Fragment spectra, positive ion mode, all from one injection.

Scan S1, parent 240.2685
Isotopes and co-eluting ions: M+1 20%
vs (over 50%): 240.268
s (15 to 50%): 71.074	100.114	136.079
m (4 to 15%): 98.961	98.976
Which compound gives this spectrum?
Best ion formula, uncertain: C16H34N+. May be an in-source fragment. RT 1426 s. Collision energy 15.

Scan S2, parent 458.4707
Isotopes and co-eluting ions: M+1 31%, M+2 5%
vs (over 50%): 366.407 [C25H52N+ (loss of C7H8)]	458.471 [precursor]
s (15 to 50%): 212.237 [C14H30N+]
m (4 to 15%): 91.055 [C7H7+]	367.413	431.185
w (up to 4%): 128.062	198.223 [C13H28N+]	207.037	367.405
What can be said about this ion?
[M]+ of C32H60N; probably benzyl-didodecyl-methylazanium, CCCCCCCCCCCC[N+](C)(CCCCCCCCCCCC)Cc1ccccc1 or a near isomer. Class: Benzene and substituted derivatives. (p = 0.71). RT 1418 s. Collision energy 15.
Possible structures for C32H60N [M]+ (probability): benzyl-didodecyl-methylazanium, CCCCCCCCCCCC[N+](C)(CCCCCCCCCCCC)Cc1ccccc1 (71%) | other (29%)

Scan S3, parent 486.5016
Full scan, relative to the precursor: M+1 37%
vs (over 50%): 394.442 [C27H56N+ (loss of C7H8)]	486.500 [precursor]
s (15 to 50%): 395.443
m (4 to 15%): 74.932	91.055 [C7H7+]	212.237 [C14H30N+]	240.265 [C16H34N+]	240.270 [C16H34N+]
w (up to 4%): 141.070	189.092	215.210	396.448	416.181
Best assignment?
Ion C34H64N+, likely [M]+ of C34H64N; structure open. Class: Benzene and substituted derivatives. (p = 0.85). RT 1425 s. Collision energy 15.
Possible structures for C34H64N [M]+ (probability): benzyl-methyl-di(tridecyl)azanium, CCCCCCCCCCCCC[N+](C)(CCCCCCCCCCCCC)Cc1ccccc1 (20%) | CCCCCCCCCCCCCC[N+](C)(CCCCCCCCCCCC)Cc1ccccc1 (in silico) (15%) | other (65%)

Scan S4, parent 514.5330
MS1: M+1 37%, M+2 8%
vs (over 50%): 514.533 [precursor]
s (15 to 50%): 240.270 [C16H34N+]	422.472 [C29H60N+ (loss of C7H8)]	423.476
w (up to 4%): 58.065 [C3H8N+]	91.054 [C7H7+]	212.236 [C14H30N+]	241.266	254.096	319.321	347.149	361.269	424.474	480.046
Annotation?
Tentatively benzyl-methyl-di(tetradecyl)azanium, CCCCCCCCCCCCCC[N+](C)(CCCCCCCCCCCCCC)Cc1ccccc1 or a related isomer (C36H68N, [M]+). Class: Benzene and substituted derivatives. (p = 0.51). RT 1425 s. Collision energy 15.
Possible structures for C36H68N [M]+ (probability): benzyl-methyl-di(tetradecyl)azanium, CCCCCCCCCCCCCC[N+](C)(CCCCCCCCCCCCCC)Cc1ccccc1 (37%) | CCCCCCCCCCCCCCC[N+](C)(CCCCCCCCCCCCC)Cc1ccccc1 (in silico) (5%) | other (58%)

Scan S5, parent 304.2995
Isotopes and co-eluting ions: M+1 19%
vs (over 50%): 212.237 [C14H30N+ (loss of C7H8)]	304.300 [precursor]
s (15 to 50%): 91.055 [C7H7+]
m (4 to 15%): 213.239
w (up to 4%): 92.058
Identity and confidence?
[M]+ of C21H38N; probably Benzododecinium, CCCCCCCCCCCC[N+](C)(C)Cc1ccccc1 or a near isomer. Class: Benzene and substituted derivatives. This scan alone may not settle the call. (p = 0.88). RT 1425 s. Collision energy 15.
Possible structures for C21H38N [M]+ (probability): Benzododecinium, CCCCCCCCCCCC[N+](C)(C)Cc1ccccc1 (88%) | other (12%)

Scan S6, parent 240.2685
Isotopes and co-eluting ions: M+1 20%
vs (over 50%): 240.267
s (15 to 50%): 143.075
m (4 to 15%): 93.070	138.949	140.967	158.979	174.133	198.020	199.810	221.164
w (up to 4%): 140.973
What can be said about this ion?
Best ion formula, uncertain: C16H34N+. May be an in-source fragment. RT 1425 s. Collision energy 15.

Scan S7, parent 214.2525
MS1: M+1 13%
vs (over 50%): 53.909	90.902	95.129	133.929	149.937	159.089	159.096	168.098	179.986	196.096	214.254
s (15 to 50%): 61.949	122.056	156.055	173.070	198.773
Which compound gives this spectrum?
Best ion formula, uncertain: C14H32N+. Much of the strong signal is not assigned to this ion. RT 1430 s. Collision energy 15.

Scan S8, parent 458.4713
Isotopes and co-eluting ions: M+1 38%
vs (over 50%): 458.471 [precursor]
s (15 to 50%): 212.236 [C14H30N+]	366.406 [C25H52N+ (loss of C7H8)]	367.415
m (4 to 15%): 198.222 [C13H28N+]	213.239	368.414
w (up to 4%): 91.053 [C7H7+]	163.206	173.134 [C13H17+]	226.089	291.151	310.344 [C21H44N+ (loss of C11H16)]	319.882	340.851	366.995	367.186	372.744	393.143	394.211	421.143
What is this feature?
[M]+ of C32H60N; probably benzyl-didodecyl-methylazanium, CCCCCCCCCCCC[N+](C)(CCCCCCCCCCCC)Cc1ccccc1 or a near isomer. Class: Benzene and substituted derivatives. (p = 0.72). RT 1427 s. Collision energy 15.
Possible structures for C32H60N [M]+ (probability): benzyl-didodecyl-methylazanium, CCCCCCCCCCCC[N+](C)(CCCCCCCCCCCC)Cc1ccccc1 (72%) | other (28%)

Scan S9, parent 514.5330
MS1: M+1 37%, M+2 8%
vs (over 50%): 514.534 [precursor]
s (15 to 50%): 240.268 [C16H34N+]	422.471 [C29H60N+ (loss of C7H8)]
m (4 to 15%): 423.476
w (up to 4%): 58.066 [C3H8N+]	91.056	212.238 [C14H30N+]	226.252 [C15H32N+]	241.273	270.289	292.181	424.477	494.770	509.710
Which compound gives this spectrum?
Tentatively benzyl-methyl-di(tetradecyl)azanium, CCCCCCCCCCCCCC[N+](C)(CCCCCCCCCCCCCC)Cc1ccccc1 or a related isomer (C36H68N, [M]+). Class: Benzene and substituted derivatives. (p = 0.51). RT 1425 s. Collision energy 15.
Possible structures for C36H68N [M]+ (probability): benzyl-methyl-di(tetradecyl)azanium, CCCCCCCCCCCCCC[N+](C)(CCCCCCCCCCCCCC)Cc1ccccc1 (37%) | CCCCCCCCCCCCCCC[N+](C)(CCCCCCCCCCCCC)Cc1ccccc1 (in silico) (5%) | other (58%)

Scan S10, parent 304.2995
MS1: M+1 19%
vs (over 50%): 212.238 [C14H30N+ (loss of C7H8)]	304.300 [precursor]
s (15 to 50%): 91.054 [C7H7+]
m (4 to 15%): 92.058	213.240
w (up to 4%): 58.064 [C3H8N+]	130.832
Annotation?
[M]+ of C21H38N; probably Benzododecinium, CCCCCCCCCCCC[N+](C)(C)Cc1ccccc1 or a near isomer. Class: Benzene and substituted derivatives. This scan alone may not settle the call. (p = 0.88). RT 1425 s. Collision energy 15.
Possible structures for C21H38N [M]+ (probability): Benzododecinium, CCCCCCCCCCCC[N+](C)(C)Cc1ccccc1 (88%) | other (12%)

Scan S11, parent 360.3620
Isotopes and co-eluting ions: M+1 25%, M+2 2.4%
vs (over 50%): 360.362 [precursor]
s (15 to 50%): 91.055 [C7H7+]	268.299 [C18H38N+ (loss of C7H8)]
m (4 to 15%): 269.302
What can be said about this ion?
[M]+ of C25H46N; probably Cetalkonium, CCCCCCCCCCCCCCCC[N+](C)(C)Cc1ccccc1 or a near isomer. Class: Benzene and substituted derivatives. (p = 0.80). RT 1428 s. Collision energy 15.
Possible structures for C25H46N [M]+ (probability): Cetalkonium, CCCCCCCCCCCCCCCC[N+](C)(C)Cc1ccccc1 (80%) | other (20%)

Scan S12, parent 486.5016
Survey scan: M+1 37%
vs (over 50%): 486.503 [precursor]
s (15 to 50%): 212.238 [C14H30N+]	394.440 [C27H56N+ (loss of C7H8)]
m (4 to 15%): 91.055 [C7H7+]	240.269 [C16H34N+]	395.445
w (up to 4%): 73.049	89.059	181.138	234.121	241.268	395.336	396.218	396.446	478.022	480.824
What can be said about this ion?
Best ion formula, uncertain: C34H64N+. This spectrum alone may not be enough to confirm it. (p = 0.63). RT 1426 s. Collision energy 15.
Possible structures for C34H64N [M]+ (probability): benzyl-methyl-di(tridecyl)azanium, CCCCCCCCCCCCC[N+](C)(CCCCCCCCCCCCC)Cc1ccccc1 (11%) | CCCCCCCCCCCCCC[N+](C)(CCCCCCCCCCCC)Cc1ccccc1 (in silico) (8%) | other (81%)

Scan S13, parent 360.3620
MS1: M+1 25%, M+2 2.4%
vs (over 50%): 360.362 [precursor]
s (15 to 50%): 268.301 [C18H38N+ (loss of C7H8)]
m (4 to 15%): 91.054 [C7H7+]	269.302
Which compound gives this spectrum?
[M]+ of C25H46N; probably Cetalkonium, CCCCCCCCCCCCCCCC[N+](C)(C)Cc1ccccc1 or a near isomer. Class: Benzene and substituted derivatives. (p = 0.80). RT 1427 s. Collision energy 15.
Possible structures for C25H46N [M]+ (probability): Cetalkonium, CCCCCCCCCCCCCCCC[N+](C)(C)Cc1ccccc1 (80%) | other (20%)

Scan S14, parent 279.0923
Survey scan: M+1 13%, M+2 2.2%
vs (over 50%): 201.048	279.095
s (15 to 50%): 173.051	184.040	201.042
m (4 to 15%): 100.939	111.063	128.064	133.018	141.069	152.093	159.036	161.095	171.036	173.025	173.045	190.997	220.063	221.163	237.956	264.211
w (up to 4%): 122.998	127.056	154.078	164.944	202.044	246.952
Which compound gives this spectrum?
The ion is C18H16OP+. This scan alone may not settle the call. RT 1431 s. Collision energy 15.

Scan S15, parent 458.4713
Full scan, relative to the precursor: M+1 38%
vs (over 50%): 366.407 [C25H52N+ (loss of C7H8)]	458.472 [precursor]
s (15 to 50%): 212.237 [C14H30N+]	367.410
m (4 to 15%): 58.066 [C3H8N+]	368.420 [C25H54N+ (loss of C7H6)]
w (up to 4%): 91.053 [C7H7+]	91.056	213.239	332.235	340.068	383.937
What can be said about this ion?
Ion C32H60N+, likely [M]+ of C32H60N; structure open. Class: Benzene and substituted derivatives. This scan alone may not settle the call. (p = 0.73). RT 1428 s. Collision energy 15.
Possible structures for C32H60N [M]+ (probability): benzyl-didodecyl-methylazanium, CCCCCCCCCCCC[N+](C)(CCCCCCCCCCCC)Cc1ccccc1 (28%) | benzyl-dimethyl-tricosylazanium, CCCCCCCCCCCCCCCCCCCCCCC[N+](C)(C)Cc1ccccc1 (14%) | other (58%)

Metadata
Instrument: Waters SYNAPT G2-S
